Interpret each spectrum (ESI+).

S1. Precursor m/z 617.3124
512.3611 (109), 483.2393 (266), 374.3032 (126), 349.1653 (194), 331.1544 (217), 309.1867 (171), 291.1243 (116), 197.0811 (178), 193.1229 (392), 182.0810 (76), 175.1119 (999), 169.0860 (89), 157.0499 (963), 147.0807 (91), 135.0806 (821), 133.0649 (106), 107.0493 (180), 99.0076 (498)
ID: By mass alone: 157.0499 C7H9O4+, 135.0806 C9H11O+, 107.0493 C7H7O+, 99.0076 C4H3O3+. Retention time: 10.1 min.

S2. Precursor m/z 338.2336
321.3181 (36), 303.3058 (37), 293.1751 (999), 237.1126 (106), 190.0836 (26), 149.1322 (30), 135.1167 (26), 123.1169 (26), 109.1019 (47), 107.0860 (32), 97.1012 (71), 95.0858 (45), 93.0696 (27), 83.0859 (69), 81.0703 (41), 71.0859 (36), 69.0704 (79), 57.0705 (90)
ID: Tentative formulas, best first: C19H32NO4+ 0.87. If C19H32NO4+: fragments: 293.1751 C17H25O4+, 237.1126 C13H17O4+, 69.0704 C5H9+, 57.0705 C4H9+. Losses from the precursor: C2H7N to 293.1751. Retention time: 9.2 min.

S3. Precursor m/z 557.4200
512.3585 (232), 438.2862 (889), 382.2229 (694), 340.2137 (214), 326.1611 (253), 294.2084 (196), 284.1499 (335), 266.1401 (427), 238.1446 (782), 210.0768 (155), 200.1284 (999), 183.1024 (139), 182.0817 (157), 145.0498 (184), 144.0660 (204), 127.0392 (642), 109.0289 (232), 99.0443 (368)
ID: By mass alone: 145.0498 C6H9O4+, 144.0660 C6H10NO3+, 127.0392 C6H7O3+, 109.0289 C6H5O2+, 99.0443 C5H7O2+. Retention time: 10.1 min.

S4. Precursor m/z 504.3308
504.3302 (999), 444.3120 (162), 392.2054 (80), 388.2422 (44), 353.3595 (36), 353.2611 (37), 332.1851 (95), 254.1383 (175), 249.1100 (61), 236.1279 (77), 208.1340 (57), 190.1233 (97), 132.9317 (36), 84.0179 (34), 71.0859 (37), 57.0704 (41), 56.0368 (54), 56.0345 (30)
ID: By mass alone: 71.0859 C5H11+, 57.0704 C4H9+. Retention time: 10.2 min.

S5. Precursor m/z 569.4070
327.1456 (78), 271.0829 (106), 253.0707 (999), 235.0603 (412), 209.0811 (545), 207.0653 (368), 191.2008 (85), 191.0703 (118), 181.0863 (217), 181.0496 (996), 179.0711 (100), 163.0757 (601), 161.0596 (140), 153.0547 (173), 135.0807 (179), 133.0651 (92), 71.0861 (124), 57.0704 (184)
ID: Tentative composition C32H57O8+. This ion alone may not settle the call. Retention time: 10.6 min.

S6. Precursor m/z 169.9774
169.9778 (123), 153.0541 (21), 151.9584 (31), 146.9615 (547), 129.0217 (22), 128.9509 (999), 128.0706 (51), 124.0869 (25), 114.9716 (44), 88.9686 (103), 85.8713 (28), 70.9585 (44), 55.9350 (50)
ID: Reads as inorganic or metal-containing ion. Retention time: 12.7 min.

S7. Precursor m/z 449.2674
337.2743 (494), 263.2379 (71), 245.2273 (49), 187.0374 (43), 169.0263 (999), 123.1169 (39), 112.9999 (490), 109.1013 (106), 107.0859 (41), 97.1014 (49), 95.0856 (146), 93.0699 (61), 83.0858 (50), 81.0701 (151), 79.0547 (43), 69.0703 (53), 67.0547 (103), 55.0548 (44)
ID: Fragment formulas: 337.2743 C21H37O3+, 169.0263 C4H10O5P+. Tentatively CCCCCC=CCC=CCCCCCCCC(=O)OCC(O)COP(=O)(O)OC or a related isomer (C22H41O7P, [M+H]+). Retention time: 12.9 min.
Possible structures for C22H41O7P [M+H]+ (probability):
0.27 CCCCCC=CCC=CCCCCCCCC(=O)OCC(O)COP(=O)(O)OC
0.05 CCCCCC=CCC=CCCCCCCCC(=O)OC(CO)COP(=O)(O)OC (in silico)
0.68 something else

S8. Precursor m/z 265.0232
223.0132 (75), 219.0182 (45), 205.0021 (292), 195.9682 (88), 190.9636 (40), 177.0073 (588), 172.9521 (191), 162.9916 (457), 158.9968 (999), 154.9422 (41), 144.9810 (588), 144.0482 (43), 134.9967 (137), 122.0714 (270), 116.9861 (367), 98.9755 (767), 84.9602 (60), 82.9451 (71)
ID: Likely calcium adduct ion: CaC7H13O8+. Retention time: 0.8 min.

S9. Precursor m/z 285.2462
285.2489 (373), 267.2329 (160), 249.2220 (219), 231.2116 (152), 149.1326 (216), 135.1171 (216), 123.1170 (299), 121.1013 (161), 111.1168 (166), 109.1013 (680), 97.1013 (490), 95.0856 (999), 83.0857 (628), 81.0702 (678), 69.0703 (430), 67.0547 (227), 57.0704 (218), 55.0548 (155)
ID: By mass alone: 83.0857 C6H11+, 81.0702 C6H9+, 69.0703 C5H9+, 67.0547 C5H7+, 57.0704 C4H9+, 55.0548 C4H7+. Retention time: 9.3 min.

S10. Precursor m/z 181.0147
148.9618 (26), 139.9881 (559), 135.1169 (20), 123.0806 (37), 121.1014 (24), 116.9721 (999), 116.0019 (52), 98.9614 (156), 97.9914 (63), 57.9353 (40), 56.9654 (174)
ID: Reads as inorganic or metal-containing ion. Retention time: 8.8 min.

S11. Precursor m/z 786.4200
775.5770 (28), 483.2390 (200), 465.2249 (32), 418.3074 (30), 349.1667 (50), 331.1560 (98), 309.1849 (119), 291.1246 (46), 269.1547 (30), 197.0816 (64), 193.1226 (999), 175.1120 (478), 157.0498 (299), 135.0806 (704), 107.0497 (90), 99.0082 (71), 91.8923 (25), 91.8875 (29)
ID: By mass alone: 157.0498 C7H9O4+, 135.0806 C9H11O+, 107.0497 C7H7O+, 99.0082 C4H3O3+. Retention time: 10.1 min.

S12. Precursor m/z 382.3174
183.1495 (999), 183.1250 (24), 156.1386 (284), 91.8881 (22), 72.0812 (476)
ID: By mass alone: 156.1386 C9H18NO+, 72.0812 C4H10N+. Retention time: 3.9 min.

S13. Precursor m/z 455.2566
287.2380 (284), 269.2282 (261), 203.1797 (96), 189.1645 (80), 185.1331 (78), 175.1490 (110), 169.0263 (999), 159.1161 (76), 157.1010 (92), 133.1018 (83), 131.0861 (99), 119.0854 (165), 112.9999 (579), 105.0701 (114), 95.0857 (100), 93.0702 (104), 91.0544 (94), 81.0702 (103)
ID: Tentative composition C24H40O6P+. This ion alone may not settle the call. Retention time: 12.7 min.

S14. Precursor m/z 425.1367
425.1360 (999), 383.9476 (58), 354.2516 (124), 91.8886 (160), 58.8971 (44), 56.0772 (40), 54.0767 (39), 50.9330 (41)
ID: Ion formula C22H26KO6+; adduct and structure open. This ion alone may not settle the call. Retention time: 6.7 min.

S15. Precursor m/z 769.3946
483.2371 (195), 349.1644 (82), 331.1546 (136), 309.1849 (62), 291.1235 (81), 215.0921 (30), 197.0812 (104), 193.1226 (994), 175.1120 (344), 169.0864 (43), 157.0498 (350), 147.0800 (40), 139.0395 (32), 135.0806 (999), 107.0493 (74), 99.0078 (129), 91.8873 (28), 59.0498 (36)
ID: By mass alone: 157.0498 C7H9O4+, 135.0806 C9H11O+, 107.0493 C7H7O+, 99.0078 C4H3O3+. Retention time: 10.0 min.

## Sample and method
Organism or sample type: Mus musculus
Instrument: Q Exactive
Preparation in this study: Microflow LC on a Q Exactive.
Study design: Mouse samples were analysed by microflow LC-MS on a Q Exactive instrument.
This injection: method: microflow LC, Q Exactive
Project: 07192021 samples QE data
Accession: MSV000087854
